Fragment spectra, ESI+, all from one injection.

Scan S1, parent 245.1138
[80.948,118]
[82.945,114]
[85.028,6]
[91.054,8] "C7H7+"
[93.070,6]
[95.049,7]
[105.070,6]
[110.060,5]
[119.086,19] "C9H11+"
[123.080,6]
[126.895,20]
[137.060,5]
[137.071,20] "C7H9N2O+"
[137.096,8] "C9H13O+"
[147.081,25]
[150.079,12]
[151.086,10] "C8H11N2O+ loss of C2H6O4"
[164.921,40]
[165.091,10]
[184.085,8]
[186.100,198]
[197.092,12] "C9H13N2O3+ loss of CH4O2"
[198.925,7]
[199.108,15] "C9H15N2O3+ loss of CH2O2"
[209.092,41] "C10H13N2O3+ loss of 2 H2O"
[216.937,7]
[221.942,8]
[227.102,15] "C10H15N2O4+ loss of H2O"
[230.090,144] "C9H14N2O5+•"
[245.113,1000] "C10H17N2O5+ (precursor)"
Assignment: [M+H]+ of C10H16N2O5, probably Palythine, COC1=C(NCC(=O)O)CC(O)(CO)CC1=N. Class: Carboxylic acids and derivatives. Estimated probability 0.73. Retention time: 0.8 min.
Possible structures for C10H16N2O5 [M+H]+ (probability): Palythine, COC1=C(NCC(=O)O)CC(O)(CO)CC1=N (0.73); something else (0.27)

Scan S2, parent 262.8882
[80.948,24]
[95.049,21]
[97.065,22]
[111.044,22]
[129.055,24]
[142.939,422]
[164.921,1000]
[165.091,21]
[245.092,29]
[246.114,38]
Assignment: Likely inorganic or metal-containing ion. Estimated probability 0.80. Retention time: 0.8 min.

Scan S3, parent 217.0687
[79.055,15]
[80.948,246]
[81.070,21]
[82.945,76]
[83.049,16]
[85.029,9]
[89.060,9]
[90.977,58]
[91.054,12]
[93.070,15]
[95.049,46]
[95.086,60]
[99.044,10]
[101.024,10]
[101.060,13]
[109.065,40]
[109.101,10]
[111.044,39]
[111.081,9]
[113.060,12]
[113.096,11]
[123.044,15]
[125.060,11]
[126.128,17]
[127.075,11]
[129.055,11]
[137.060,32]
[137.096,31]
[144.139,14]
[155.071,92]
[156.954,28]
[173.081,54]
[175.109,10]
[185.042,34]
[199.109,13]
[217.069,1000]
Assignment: Ion C7H14NaO6+, likely [M+Na]+ of C7H14O6; structure open. Retention time: 0.8 min.

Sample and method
Source given for the study: Ocean Environmental Samples
Instrument: Q Exactive
Method: Q Exactive
Title: 220420 EcoHABMBARI0421 EnvMetabOrbi
